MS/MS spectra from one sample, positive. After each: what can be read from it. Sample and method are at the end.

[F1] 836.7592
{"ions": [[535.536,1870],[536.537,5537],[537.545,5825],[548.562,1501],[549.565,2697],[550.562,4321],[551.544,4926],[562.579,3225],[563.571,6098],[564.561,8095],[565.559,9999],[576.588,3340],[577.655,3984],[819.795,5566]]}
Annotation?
Ion formula probably C52H100NO6+. The selected precursor is its M+2 isotope peak. RT = 27.5 min

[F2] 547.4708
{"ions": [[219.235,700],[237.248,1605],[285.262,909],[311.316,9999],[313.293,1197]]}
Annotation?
Ion formula C35H63O4+; adduct and structure open. A better scan would help confirm this. RT = 27.5 min

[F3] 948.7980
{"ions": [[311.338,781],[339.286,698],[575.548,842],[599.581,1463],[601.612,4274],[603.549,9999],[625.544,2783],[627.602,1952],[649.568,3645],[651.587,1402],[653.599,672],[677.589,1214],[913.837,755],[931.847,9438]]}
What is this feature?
Ion formula probably C61H106NO6+. RT = 27.5 min

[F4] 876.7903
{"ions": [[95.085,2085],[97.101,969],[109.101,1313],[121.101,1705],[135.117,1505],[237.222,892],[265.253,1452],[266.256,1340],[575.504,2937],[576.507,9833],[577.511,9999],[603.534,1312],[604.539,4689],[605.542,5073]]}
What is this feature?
Ion formula probably C55H104NO6+. The selected precursor is its M+2 isotope peak. RT = 27.7 min

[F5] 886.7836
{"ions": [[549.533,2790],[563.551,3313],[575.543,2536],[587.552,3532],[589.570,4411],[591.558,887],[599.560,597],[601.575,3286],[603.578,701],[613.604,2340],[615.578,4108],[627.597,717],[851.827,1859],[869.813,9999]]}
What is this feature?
Ion formula probably C56H104NO6+. RT = 27.7 min

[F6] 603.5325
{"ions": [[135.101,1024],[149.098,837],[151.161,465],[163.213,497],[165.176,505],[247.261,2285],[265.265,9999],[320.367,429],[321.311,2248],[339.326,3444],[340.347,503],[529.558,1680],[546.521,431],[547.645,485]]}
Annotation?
Ion formula probably C39H71O4+. A better scan would help confirm this. RT = 27.8 min

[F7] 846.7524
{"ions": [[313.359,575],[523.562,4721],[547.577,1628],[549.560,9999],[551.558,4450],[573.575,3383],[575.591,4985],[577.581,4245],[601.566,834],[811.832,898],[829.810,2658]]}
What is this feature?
Ion formula probably C53H100NO6+. RT = 27.6 min

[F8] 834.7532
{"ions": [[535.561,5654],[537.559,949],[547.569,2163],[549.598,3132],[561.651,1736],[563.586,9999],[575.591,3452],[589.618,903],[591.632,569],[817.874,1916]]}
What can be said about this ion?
Ion formula C52H100NO6+; adduct and structure open. A better scan would help confirm this. RT = 27.5 min

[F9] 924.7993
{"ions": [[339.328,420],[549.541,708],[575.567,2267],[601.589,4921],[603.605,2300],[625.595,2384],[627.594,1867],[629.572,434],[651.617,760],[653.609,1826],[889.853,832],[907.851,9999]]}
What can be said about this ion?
Ion formula probably C59H106NO6+. A better scan would help confirm this. RT = 27.7 min

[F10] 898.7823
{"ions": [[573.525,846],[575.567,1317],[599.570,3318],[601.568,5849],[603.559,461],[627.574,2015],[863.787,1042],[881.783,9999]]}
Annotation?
Ion formula probably C57H104NO6+. A better scan would help confirm this. RT = 27.4 min.
Peak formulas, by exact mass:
  m/z 573.525 C38H69O3+
  m/z 627.574 C42H75O3+
  m/z 881.783 C57H103NO5+•

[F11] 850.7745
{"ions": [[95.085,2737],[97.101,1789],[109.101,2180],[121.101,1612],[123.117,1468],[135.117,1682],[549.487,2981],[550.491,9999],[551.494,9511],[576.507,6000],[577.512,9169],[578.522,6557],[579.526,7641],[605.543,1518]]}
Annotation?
Ion formula C53H102NO6+; adduct and structure open. The selected precursor is its M+2 isotope peak. RT = 27.7 min

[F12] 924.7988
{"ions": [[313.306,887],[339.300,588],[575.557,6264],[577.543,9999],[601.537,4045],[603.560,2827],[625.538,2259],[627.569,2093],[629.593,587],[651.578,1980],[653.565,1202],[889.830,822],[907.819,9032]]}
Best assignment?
Ion formula probably C59H106NO6+. Class: Glycerolipids. RT = 27.8 min.
Peak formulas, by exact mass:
  m/z 575.557 C42H71+
  m/z 603.560 C39H73NO3+•
  m/z 625.538 C38H73O6+

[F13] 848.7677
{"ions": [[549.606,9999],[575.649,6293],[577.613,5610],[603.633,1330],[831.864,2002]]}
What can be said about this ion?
Ion formula probably C53H102NO6+. A better scan would help confirm this. RT = 27.7 min

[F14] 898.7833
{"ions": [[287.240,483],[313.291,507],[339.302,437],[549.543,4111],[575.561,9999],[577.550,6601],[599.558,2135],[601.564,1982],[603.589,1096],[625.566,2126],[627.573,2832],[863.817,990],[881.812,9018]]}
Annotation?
Ion formula probably C57H104NO6+. RT = 27.7 min

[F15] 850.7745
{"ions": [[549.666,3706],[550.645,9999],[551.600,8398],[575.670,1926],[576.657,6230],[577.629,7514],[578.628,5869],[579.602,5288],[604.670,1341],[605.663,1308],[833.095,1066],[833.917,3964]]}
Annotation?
Ion formula probably C53H102NO6+. The selected precursor is its M+2 isotope peak. RT = 27.7 min

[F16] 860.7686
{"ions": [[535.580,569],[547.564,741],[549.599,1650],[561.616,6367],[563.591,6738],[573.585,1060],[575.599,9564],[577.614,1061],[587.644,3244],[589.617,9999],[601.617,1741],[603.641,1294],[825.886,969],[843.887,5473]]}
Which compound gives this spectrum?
Ion formula probably C54H102NO6+. RT = 27.7 min.
Peak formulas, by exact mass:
  m/z 535.580 C37H75O+
  m/z 549.599 C38H77O+

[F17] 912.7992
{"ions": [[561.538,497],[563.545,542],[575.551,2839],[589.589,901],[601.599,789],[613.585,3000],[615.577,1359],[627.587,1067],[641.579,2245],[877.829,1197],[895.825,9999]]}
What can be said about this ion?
Ion formula probably C58H106NO6+. Much of the strong signal is not assigned to this ion. RT = 27.7 min

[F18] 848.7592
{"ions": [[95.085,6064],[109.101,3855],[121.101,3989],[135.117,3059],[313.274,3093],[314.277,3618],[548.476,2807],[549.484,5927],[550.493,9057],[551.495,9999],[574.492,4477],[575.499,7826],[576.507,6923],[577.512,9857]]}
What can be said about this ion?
Ion formula C53H100NO6+; adduct and structure open. The selected precursor is its M+2 isotope peak. RT = 27.5 min

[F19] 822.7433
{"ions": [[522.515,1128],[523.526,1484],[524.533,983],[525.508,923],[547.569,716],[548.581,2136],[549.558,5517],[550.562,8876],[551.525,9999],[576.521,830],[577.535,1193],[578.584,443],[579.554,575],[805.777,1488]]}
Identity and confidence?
Ion formula probably C51H98NO6+. The selected precursor is its M+2 isotope peak. RT = 27.4 min

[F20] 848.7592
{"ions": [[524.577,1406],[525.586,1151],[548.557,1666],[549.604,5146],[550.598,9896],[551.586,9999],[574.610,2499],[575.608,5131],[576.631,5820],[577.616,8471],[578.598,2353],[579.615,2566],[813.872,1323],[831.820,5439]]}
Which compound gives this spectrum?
Ion formula probably C53H100NO6+. The selected precursor is its M+2 isotope peak. RT = 27.5 min

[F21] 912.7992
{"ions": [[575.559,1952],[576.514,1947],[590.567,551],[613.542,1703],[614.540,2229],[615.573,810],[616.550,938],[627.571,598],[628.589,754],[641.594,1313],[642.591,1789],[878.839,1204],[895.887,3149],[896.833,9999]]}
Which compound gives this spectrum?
Ion formula probably C58H106NO6+. Much of the strong signal is not assigned to this ion. RT = 27.7 min

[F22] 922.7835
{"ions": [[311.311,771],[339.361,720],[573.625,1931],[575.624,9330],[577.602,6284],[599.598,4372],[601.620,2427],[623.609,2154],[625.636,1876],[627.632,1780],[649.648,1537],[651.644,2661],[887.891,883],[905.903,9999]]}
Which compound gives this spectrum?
Ion formula probably C59H104NO6+. RT = 27.4 min

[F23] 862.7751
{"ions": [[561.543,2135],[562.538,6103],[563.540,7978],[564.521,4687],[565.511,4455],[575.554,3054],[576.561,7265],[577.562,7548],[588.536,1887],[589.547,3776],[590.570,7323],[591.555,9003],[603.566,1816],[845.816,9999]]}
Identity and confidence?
Ion formula probably C54H102NO6+. The selected precursor is its M+2 isotope peak. RT = 27.6 min

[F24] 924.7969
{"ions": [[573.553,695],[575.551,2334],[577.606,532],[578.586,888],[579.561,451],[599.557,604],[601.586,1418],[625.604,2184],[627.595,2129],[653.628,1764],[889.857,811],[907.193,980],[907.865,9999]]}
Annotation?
Ion formula probably C59H106NO6+. A better scan would help confirm this. Much of the strong signal is not assigned to this ion. RT = 27.5 min

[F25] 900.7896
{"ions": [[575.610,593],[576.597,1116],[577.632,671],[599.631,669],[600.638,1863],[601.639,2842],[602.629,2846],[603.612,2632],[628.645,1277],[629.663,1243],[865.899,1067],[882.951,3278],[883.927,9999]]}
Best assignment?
Ion formula probably C57H104NO6+. The selected precursor is its M+2 isotope peak. RT = 27.4 min

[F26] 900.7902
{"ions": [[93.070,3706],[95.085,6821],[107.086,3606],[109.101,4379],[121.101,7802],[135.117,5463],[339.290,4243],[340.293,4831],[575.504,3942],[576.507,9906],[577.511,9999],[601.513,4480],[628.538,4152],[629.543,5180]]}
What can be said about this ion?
Ion formula probably C57H104NO6+. The selected precursor is its M+2 isotope peak. RT = 27.6 min

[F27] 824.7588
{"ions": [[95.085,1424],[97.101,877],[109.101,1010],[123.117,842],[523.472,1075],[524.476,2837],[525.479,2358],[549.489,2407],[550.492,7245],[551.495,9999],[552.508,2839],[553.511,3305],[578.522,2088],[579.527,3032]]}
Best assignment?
Ion formula probably C51H100NO6+. The selected precursor is its M+2 isotope peak. RT = 27.8 min

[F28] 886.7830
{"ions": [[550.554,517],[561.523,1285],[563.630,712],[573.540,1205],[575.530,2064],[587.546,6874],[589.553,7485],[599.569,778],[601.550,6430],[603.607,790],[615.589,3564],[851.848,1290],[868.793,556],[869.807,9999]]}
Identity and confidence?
Ion formula probably C56H104NO6+. RT = 27.6 min

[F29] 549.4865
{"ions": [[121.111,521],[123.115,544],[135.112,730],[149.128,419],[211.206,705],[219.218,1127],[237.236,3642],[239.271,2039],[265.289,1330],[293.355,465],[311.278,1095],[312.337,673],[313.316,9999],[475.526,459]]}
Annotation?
Ion formula probably C35H65O4+. RT = 27.6 min

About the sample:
Organism or sample type: Homo sapiens
MS platform: LTQ Orbitrap Velos
Sample metadata: treatment: mock infection (no virus); time: 72 h; method: lipidomics LC-MS/MS positive mode, LTQ Orbitrap Velos; extract: chloroform/methanol lipid phase (MPLEx); material: hepatocarcinoma cell line cells
Study: Hepatocarcinoma cell line Lipidome response to Ebola (GNPS)
